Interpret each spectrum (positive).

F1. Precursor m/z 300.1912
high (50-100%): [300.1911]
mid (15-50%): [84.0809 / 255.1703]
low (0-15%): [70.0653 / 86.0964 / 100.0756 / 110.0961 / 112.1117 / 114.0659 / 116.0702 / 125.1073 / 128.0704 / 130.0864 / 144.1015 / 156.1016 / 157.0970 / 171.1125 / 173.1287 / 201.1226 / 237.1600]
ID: Tentative composition C14H26N3O4+. A better scan would help confirm this. (p = 0.72). RT 0.5 min.
Annotated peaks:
300.1911 = precursor
255.1703 = C13H23N2O3+
237.1600 = C13H21N2O2+
201.1226 = C9H17N2O3+
173.1287 = C8H17N2O2+
171.1125 = C8H15N2O2+
157.0970 = C7H13N2O2+
156.1016 = C8H14NO2+
144.1015 = C7H14NO2+
130.0864 = C6H12NO2+
128.0704 = C6H10NO2+
125.1073 = C7H13N2+
116.0702 = C5H10NO2+
114.0659 = C4H8N3O+
112.1117 = C7H14N+
110.0961 = C7H12N+
100.0756 = C5H10NO+
86.0964 = C5H12N+
84.0809 = C5H10N+
70.0653 = C4H8N+

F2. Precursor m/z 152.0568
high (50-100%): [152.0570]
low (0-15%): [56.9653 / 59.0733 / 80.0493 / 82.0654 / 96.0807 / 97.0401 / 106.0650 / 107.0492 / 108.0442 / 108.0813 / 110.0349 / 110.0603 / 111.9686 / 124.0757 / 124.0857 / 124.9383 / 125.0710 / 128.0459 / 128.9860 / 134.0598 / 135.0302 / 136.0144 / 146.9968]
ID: Ion formula C5H6N5O+; adduct and structure open. RT 0.5 min.

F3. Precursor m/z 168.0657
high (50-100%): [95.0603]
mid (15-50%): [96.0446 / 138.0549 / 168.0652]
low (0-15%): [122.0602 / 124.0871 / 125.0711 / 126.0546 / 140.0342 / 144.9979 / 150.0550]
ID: Tentative composition C8H10NO3+. RT 0.4 min.

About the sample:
Organism: Mus musculus
Instrument: Q Exactive
Study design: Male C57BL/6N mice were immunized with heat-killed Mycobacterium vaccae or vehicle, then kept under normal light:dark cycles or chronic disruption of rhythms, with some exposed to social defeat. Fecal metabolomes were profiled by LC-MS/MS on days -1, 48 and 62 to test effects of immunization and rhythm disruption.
Time: day -1
Setting: normal light:dark cycle
Material: feces
Strain: C57BL/6N
Treatment: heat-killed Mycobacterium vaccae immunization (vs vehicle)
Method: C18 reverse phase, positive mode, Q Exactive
Social defeat: SD
Latitude and longitude as deposited: 40.10 N, 107.25 W
Study: ONR Primary - Stool
Keywords: GNPS, stool, sleep, metabolomics
